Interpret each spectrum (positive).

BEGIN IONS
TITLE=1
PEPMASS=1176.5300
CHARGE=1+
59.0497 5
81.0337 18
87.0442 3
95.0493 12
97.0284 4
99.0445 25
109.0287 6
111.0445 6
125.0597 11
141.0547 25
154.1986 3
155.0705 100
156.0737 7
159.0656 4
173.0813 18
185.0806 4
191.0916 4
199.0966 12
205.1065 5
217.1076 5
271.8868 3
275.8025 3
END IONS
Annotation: Low-mass fragments fit 173.0813 C8H13O4+, 155.0705 C8H11O3+, 141.0547 C7H9O3+, 125.0597 C7H9O2+, 111.0445 C6H7O2+, 109.0287 C6H5O2+, 99.0445 C5H7O2+, 95.0493 C6H7O+, 81.0337 C5H5O+, 59.0497 C3H7O+. No confident formula. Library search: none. Eluted at 5.4 min.

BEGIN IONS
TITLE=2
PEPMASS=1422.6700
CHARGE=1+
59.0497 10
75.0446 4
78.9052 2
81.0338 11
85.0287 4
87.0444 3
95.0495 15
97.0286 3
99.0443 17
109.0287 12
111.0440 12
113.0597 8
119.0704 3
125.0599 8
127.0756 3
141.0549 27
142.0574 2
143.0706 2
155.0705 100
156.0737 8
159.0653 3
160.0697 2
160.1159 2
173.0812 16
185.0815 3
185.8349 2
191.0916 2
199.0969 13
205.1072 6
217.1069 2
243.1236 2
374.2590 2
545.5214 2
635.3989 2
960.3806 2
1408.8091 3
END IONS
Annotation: Low-mass fragments fit 173.0812 C8H13O4+, 155.0705 C8H11O3+, 141.0549 C7H9O3+, 125.0599 C7H9O2+, 113.0597 C6H9O2+, 111.0440 C6H7O2+, 109.0287 C6H5O2+, 99.0443 C5H7O2+, 95.0495 C6H7O+, 81.0338 C5H5O+, 59.0497 C3H7O+. No confident formula. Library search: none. Eluted at 5.5 min.

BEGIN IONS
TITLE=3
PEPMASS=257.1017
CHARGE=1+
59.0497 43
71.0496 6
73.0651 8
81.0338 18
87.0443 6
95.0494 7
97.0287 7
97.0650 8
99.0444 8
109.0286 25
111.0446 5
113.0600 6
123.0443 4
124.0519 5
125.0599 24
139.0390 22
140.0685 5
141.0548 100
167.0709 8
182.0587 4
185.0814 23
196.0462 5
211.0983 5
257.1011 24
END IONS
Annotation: Neutral losses: C5H8O4 to 125.0599. Candidate ion formulas, none certain: C12H17O6+ (94% of fragment height). If right, neutral C12H16O6, [M+H]+. If C12H17O6+: assigned ions: 185.0814 C9H13O4+, 167.0709 C9H11O3+, 141.0548 C7H9O3+, 139.0390 C7H7O3+, 125.0599 C7H9O2+, 123.0443 C7H7O2+, 113.0600 C6H9O2+, 111.0446 C6H7O2+, 109.0286 C6H5O2+, 99.0444 C5H7O2+, 97.0650 C6H9O+, 97.0287 C5H5O2+, 95.0494 C6H7O+, 87.0443 C4H7O2+, 81.0338 C5H5O+, 73.0651 C4H9O+, 71.0496 C4H7O+, 59.0497 C3H7O+. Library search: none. Eluted at 5.6 min.

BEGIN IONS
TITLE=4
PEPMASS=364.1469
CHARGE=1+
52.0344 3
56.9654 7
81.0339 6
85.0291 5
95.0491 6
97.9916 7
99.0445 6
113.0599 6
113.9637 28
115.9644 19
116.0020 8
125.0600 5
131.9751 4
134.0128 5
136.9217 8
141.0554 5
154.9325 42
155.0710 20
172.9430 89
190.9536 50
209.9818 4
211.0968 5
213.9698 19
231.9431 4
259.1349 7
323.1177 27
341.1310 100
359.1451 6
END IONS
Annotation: Low-mass fragments fit 155.0710 C8H11O3+, 113.0599 C6H9O2+, 99.0445 C5H7O2+, 95.0491 C6H7O+, 81.0339 C5H5O+. No confident formula. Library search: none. Eluted at 5.7 min.

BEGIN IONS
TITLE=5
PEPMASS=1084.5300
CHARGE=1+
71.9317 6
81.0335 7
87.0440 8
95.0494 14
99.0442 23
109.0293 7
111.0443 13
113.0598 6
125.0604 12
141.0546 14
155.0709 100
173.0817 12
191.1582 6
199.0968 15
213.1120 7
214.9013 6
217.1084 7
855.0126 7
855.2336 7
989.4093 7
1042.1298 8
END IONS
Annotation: Low-mass fragments fit 155.0709 C8H11O3+, 141.0546 C7H9O3+, 125.0604 C7H9O2+, 113.0598 C6H9O2+, 111.0443 C6H7O2+, 99.0442 C5H7O2+, 95.0494 C6H7O+, 87.0440 C4H7O2+, 81.0335 C5H5O+. No confident formula. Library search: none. Eluted at 5.9 min.

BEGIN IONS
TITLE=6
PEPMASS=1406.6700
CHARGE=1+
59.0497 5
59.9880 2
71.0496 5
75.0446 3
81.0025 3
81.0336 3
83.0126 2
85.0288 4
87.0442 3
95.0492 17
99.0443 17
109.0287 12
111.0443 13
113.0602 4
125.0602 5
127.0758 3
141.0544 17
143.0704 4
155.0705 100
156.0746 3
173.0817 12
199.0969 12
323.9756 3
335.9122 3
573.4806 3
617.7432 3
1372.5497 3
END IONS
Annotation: Low-mass fragments fit 155.0705 C8H11O3+, 125.0602 C7H9O2+, 111.0443 C6H7O2+, 109.0287 C6H5O2+, 99.0443 C5H7O2+, 95.0492 C6H7O+, 59.0497 C3H7O+. No confident formula. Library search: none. Eluted at 6.1 min.

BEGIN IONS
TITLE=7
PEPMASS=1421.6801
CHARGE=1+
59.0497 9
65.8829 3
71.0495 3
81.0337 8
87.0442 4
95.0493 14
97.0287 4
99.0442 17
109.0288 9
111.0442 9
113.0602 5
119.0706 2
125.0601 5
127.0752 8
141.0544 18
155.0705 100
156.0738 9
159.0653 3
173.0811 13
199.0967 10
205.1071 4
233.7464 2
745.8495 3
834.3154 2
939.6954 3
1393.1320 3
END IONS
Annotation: Low-mass fragments fit 155.0705 C8H11O3+, 127.0752 C7H11O2+, 111.0442 C6H7O2+, 109.0288 C6H5O2+, 99.0442 C5H7O2+, 95.0493 C6H7O+, 81.0337 C5H5O+, 59.0497 C3H7O+. No confident formula. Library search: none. Eluted at 6.1 min.

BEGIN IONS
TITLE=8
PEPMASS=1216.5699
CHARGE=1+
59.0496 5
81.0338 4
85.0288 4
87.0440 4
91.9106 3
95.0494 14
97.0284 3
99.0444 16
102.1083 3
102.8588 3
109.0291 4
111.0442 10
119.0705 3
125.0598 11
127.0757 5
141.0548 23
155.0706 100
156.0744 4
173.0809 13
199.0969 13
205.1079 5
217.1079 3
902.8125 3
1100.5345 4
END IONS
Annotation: Low-mass fragments fit 155.0706 C8H11O3+, 141.0548 C7H9O3+, 125.0598 C7H9O2+, 111.0442 C6H7O2+, 99.0444 C5H7O2+, 95.0494 C6H7O+. No confident formula. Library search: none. Eluted at 6.2 min.

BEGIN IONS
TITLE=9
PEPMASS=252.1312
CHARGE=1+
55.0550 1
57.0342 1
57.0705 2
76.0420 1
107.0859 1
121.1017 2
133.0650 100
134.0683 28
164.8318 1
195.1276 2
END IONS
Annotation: Best ion formula, uncertain: C14H19O4+. The selected precursor is its M+1 isotope peak. Eluted at 6.3 min.

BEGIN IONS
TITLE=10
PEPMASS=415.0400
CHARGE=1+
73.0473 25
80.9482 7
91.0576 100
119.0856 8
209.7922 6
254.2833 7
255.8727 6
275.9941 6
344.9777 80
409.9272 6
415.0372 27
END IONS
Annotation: Low-mass fragments fit 119.0856 C9H11+. Candidate ion formulas, none certain: C14H17N4O5P2S+ (58% of fragment height). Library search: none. Eluted at 7.3 min.

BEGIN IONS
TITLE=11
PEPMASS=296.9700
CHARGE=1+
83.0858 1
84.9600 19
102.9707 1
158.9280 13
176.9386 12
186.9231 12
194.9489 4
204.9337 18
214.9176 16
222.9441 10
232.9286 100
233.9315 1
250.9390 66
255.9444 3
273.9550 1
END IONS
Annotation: Likely inorganic or metal-containing ion. Eluted at 12.0 min.

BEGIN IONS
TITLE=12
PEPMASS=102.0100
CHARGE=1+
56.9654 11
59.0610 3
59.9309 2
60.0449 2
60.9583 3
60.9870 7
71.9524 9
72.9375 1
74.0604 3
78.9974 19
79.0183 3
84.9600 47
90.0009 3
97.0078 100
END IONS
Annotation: Probably not a sample metabolite as such: calcium adduct ion, CaCH6N2O+. Eluted at 12.3 min.

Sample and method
Organism or sample type: Homo sapiens
MS platform: Q Exactive
Extract: 80% methanol
Time: 12:00 h
Material: saliva
Dataset: SEED - Saliva Dataset
